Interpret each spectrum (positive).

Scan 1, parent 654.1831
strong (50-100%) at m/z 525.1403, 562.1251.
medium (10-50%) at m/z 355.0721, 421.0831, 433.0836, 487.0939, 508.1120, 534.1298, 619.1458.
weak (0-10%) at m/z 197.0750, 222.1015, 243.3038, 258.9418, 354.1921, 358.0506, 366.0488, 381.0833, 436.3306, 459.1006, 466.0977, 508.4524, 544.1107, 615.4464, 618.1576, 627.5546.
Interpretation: Neutral losses: H2O + NH3 to 619.1458, C5H7NO3 to 525.1403. Observed at 14.3 min.

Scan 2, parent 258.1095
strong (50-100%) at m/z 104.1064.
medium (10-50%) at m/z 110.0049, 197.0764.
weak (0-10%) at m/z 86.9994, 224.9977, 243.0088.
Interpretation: Ion formula probably C8H21NO6P+. Class: Glycerophospholipids. Observed at 14.3 min.

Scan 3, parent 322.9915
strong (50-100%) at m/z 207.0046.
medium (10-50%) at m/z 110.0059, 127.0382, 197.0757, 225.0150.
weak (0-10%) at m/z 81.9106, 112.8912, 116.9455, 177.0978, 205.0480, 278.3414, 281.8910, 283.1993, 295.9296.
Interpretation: Neutral losses: H3PO4 to 225.0150. Ion formula probably C6H13O11P2+. Another ion of the same compound would help confirm this. Some main peaks are unassigned, so the spectrum may be mixed. Observed at 15.7 min.

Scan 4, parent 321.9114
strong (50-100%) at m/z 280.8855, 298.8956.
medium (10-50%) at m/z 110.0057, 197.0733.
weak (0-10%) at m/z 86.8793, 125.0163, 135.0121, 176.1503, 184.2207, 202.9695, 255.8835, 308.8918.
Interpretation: Likely inorganic or metal-containing ion. Observed at 15.8 min.

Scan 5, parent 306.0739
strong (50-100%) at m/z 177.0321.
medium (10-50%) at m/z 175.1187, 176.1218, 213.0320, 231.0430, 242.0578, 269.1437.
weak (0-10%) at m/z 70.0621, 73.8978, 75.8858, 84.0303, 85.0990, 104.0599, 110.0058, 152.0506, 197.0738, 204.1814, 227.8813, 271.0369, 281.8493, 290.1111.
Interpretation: Neutral losses: CH2O2 + H2O to 242.0578, C2H5NO2 to 231.0430, C5H7NO3 to 177.0321. Ranked ion formulas (unconfirmed): C10H16N3O6S+, score 0.14. Observed at 15.8 min.

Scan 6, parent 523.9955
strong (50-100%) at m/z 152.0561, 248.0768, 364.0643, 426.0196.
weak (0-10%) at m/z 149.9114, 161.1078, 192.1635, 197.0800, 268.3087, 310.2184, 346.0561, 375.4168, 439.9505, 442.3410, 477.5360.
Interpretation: Neutral losses: H3PO4 to 426.0196. Ion C10H17N5O14P3+, likely [M+H]+ of C10H16N5O14P3; structure open. Observed at 16.5 min.
Chance of each structure for C10H16N5O14P3 [M+H]+: Guanosine triphosphate, Nc1nc2c(ncn2C2OC(COP(=O)(O)OP(=O)(O)OP(=O)(O)O)C(O)C2O)c(=O)[nH]1, p=30%; Nc1nc2c(c(=O)[nH]1)NC1N2C2OC(COP(=O)(O)OP(=O)(O)OP(=O)(O)O)C1(O)C2O, p=21%; Nc1ncnc2c1N1OC1N2C1OC(COP(=O)(O)OP(=O)(O)OP(=O)(O)O)C(O)C1O, p=9%; 8-hydroxy-ATP, Nc1ncnc2c1nc(O)n2C1OC(COP(=O)(O)OP(=O)(O)OP(=O)(O)O)C(O)C1O, p=8%; NC1=NC2ON2c2c1ncn2C1OC(COP(=O)(O)OP(=O)(O)OP(=O)(O)O)C(O)C1O, p=5%; other, p=27%

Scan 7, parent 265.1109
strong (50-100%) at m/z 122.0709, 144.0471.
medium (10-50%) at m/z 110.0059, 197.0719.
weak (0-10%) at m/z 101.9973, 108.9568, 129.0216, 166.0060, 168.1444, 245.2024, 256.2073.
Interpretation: Ion formula probably C12H17N4OS+. Class: Diazines. Observed at 23.2 min.

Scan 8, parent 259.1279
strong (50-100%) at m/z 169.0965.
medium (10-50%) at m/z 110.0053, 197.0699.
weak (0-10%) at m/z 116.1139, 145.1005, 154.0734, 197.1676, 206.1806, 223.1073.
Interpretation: Ion formula probably C11H19N2O5+. This scan alone may not settle the call. Observed at 24.1 min.

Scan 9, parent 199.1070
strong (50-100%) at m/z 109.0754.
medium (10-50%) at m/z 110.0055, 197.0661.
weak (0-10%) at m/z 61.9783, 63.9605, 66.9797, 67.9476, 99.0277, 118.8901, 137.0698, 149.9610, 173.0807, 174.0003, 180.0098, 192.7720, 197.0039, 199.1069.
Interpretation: Ion C9H15N2O3+, likely [M+H]+ of C9H14N2O3; structure open. This scan alone may not settle the call. Observed at 24.5 min.

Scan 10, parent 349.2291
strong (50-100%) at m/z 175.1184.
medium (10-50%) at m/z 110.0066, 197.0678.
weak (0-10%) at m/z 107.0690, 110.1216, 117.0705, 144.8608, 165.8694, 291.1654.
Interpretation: [2M+H]+ of C6H14N4O2; a weak lead is Arginine, NC(N)=NCCCC(N)C(=O)O or something close to it. Another ion of the same compound would help confirm this. Observed at 25.7 min.

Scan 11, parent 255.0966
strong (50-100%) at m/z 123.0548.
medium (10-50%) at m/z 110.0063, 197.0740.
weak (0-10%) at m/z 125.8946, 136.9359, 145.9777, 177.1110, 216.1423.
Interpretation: Neutral losses: C5H8O4 to 123.0548. The ion is C11H15N2O5+. This scan alone may not settle the call. Observed at 28.7 min.

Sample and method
Sample origin: Schizosaccharomyces pombe
Acquired on: LTQ Orbitrap Classic (Thermo Scientific)
Material: cell extract
Project: MetaboLights MTBLS316 - GNPS Specific biomarkers for stochastic division patterns and starvation-induced quiescence under limited glucose levels in fission yeast
